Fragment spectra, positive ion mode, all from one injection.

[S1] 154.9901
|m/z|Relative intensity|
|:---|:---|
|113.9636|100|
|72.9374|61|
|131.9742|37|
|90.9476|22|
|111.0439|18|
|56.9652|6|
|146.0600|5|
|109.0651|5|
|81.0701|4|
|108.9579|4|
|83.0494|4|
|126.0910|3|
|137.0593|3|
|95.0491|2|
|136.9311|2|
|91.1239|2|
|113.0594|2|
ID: Likely inorganic or metal-containing ion. Elutes at 67 s.

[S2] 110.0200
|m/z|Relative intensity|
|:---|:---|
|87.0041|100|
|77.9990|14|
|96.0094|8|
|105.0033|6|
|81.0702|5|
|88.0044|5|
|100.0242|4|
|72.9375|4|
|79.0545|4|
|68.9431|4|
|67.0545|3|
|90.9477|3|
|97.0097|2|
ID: Probably not a sample metabolite as such: magnesium adduct ion, MgC2H4N3O+. A better scan would help confirm this. Elutes at 73 s.

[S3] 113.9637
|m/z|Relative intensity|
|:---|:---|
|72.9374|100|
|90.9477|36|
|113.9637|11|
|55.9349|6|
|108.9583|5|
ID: Likely inorganic or metal-containing ion. Elutes at 76 s.

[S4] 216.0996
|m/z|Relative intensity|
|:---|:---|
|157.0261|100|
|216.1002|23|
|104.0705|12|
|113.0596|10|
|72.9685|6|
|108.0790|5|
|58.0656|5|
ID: C11H15NNaO2+; most likely C11H15NO2 as [M+Na]+. No structure assigned. A better scan would help confirm this. Elutes at 77 s.
Assigned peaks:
58.0656 = C3H8N+
104.0705 = C4H10NO2+
108.0790 = C5H11NNa+
113.0596 = C6H9O2+
157.0261 = C8H6NaO2+
216.1002 = C11H15NNaO2+ precursor

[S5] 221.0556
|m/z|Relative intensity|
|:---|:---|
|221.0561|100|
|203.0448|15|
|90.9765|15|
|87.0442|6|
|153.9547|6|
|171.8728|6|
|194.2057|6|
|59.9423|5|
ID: Best ion formula, uncertain: C10H9N2O4+. A better scan would help confirm this. Elutes at 79 s.

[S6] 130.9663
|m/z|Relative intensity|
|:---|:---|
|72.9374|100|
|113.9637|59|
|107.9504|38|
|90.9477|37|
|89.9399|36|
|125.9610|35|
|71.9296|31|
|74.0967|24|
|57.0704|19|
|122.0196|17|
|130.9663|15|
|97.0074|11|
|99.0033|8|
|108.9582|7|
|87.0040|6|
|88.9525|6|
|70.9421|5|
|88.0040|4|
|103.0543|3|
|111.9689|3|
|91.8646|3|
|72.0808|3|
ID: Likely inorganic or metal-containing ion. Elutes at 85 s.

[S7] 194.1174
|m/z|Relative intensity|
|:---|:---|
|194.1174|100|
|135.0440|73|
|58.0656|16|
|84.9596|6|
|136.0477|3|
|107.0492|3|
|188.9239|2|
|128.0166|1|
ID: Tentatively (4-carboxyphenyl)methyl-trimethylazanium, C[N+](C)(C)Cc1ccc(C(=O)O)cc1 (C11H16NO2, [M]+). Elutes at 96 s.
Assigned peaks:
58.0656 = C3H8N+
107.0492 = C7H7O+
135.0440 = C8H7O2+
194.1174 = C11H16NO2+ precursor
Chance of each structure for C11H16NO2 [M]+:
0.57 (4-carboxyphenyl)methyl-trimethylazanium, C[N+](C)(C)Cc1ccc(C(=O)O)cc1
0.06 (3-carboxyphenyl)methyl-trimethylazanium, C[N+](C)(C)Cc1cccc(C(=O)O)c1
0.37 other

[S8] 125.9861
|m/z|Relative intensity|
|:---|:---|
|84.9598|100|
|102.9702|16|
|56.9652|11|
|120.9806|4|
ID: Probably not a sample metabolite as such: calcium adduct ion, CaC3H4NO2+. Elutes at 97 s.

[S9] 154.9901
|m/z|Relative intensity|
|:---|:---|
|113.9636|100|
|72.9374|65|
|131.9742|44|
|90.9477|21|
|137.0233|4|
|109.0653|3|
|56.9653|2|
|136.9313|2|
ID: Likely inorganic or metal-containing ion. Elutes at 100 s.

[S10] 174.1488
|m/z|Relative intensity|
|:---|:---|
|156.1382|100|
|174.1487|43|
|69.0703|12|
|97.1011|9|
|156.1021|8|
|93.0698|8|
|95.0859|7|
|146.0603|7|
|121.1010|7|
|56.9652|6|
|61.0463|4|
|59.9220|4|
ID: Tentatively 9-aminononanoic acid, NCCCCCCCCC(=O)O (C9H19NO2, [M+H]+). Elutes at 104 s.
Assigned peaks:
69.0703 = C5H9+
93.0698 = C7H9+
95.0859 = C7H11+
97.1011 = C7H13+
121.1010 = C9H13+
156.1382 = C9H18NO+
174.1487 = C9H20NO2+ precursor
Chance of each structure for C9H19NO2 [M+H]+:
0.65 9-aminononanoic acid, NCCCCCCCCC(=O)O
0.35 other

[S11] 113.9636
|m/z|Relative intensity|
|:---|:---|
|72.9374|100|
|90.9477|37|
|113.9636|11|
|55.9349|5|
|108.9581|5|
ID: Likely inorganic or metal-containing ion. Elutes at 108 s.

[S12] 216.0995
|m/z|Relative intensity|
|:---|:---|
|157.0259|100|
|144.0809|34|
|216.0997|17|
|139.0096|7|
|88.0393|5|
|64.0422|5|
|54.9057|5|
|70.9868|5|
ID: Best ion formula, uncertain: C11H15NNaO2+. Elutes at 109 s.
Assigned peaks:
88.0393 = C3H6NO2+
144.0809 = C10H10N+
157.0259 = C8H6NaO2+
216.0997 = C11H15NNaO2+ precursor

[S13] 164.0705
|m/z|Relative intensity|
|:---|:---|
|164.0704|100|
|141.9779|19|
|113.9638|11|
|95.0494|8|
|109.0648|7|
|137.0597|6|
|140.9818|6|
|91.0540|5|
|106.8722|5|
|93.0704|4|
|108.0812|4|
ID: Best ion formula, uncertain: C9H10NO2+. Elutes at 113 s.

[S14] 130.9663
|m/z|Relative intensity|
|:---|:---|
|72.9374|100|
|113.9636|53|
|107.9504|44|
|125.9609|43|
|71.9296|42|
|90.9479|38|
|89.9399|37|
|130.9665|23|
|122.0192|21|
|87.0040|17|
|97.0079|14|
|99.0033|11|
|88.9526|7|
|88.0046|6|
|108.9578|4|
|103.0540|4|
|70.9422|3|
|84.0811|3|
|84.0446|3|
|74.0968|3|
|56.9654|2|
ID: Likely inorganic or metal-containing ion. Elutes at 116 s.

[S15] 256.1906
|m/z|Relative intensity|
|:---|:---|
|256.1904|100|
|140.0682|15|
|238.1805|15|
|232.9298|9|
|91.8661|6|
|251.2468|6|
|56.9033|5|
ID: Best ion formula, uncertain: C14H26NO3+. A better scan would help confirm this. Elutes at 122 s.

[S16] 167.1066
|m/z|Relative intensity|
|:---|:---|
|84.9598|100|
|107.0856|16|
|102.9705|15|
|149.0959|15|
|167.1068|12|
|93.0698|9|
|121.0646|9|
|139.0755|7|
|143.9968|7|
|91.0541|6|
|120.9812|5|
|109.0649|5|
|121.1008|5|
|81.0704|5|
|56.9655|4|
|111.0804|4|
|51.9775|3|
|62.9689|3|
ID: Composition C10H15O2+; not identified further. Some main peaks are unassigned, so the spectrum may be mixed. Elutes at 123 s.

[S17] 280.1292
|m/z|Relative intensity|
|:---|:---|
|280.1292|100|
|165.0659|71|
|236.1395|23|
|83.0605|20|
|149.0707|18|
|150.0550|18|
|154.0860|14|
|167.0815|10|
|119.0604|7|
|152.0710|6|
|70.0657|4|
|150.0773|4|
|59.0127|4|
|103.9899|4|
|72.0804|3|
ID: Tentative formulas, best first: C13H18N3O4+ (88% of fragment height). The first would be C13H17N3O4 as [M+H]+. Assuming C13H18N3O4+: fragments: 236.1395 C12H18N3O2+, 167.0815 C8H11N2O2+, 165.0659 C8H9N2O2+, 154.0860 C8H12NO2+, 152.0710 C8H10NO2+, 150.0550 C8H8NO2+, 149.0707 C8H9N2O+, 119.0604 C7H7N2+, 83.0605 C4H7N2+, 72.0804 C4H10N+, 70.0657 C4H8N+, 59.0127 C2H3O2+. Neutral losses: CO2 to 236.1395. Elutes at 124 s.

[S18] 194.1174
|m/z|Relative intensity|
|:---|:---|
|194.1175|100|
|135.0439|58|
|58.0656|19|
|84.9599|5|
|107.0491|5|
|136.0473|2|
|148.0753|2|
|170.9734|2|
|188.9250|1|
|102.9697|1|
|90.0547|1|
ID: Tentatively (4-carboxyphenyl)methyl-trimethylazanium, C[N+](C)(C)Cc1ccc(C(=O)O)cc1 (C11H16NO2, [M]+). Elutes at 126 s.
Assigned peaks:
58.0656 = C3H8N+
107.0491 = C7H7O+
135.0439 = C8H7O2+
194.1175 = C11H16NO2+ precursor
Chance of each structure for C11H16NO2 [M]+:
0.57 (4-carboxyphenyl)methyl-trimethylazanium, C[N+](C)(C)Cc1ccc(C(=O)O)cc1
0.06 (3-carboxyphenyl)methyl-trimethylazanium, C[N+](C)(C)Cc1cccc(C(=O)O)c1
0.37 other

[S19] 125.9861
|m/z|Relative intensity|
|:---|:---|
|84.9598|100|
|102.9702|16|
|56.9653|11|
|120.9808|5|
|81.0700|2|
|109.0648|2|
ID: Probably not a sample metabolite as such: calcium adduct ion, CaC3H4NO2+. Elutes at 128 s.

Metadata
Source given for the study: Rhinoceros
Instrument: Q Exactive
Method: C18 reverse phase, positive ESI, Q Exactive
Title: SD Zoo - Rhino fecal samples 2019
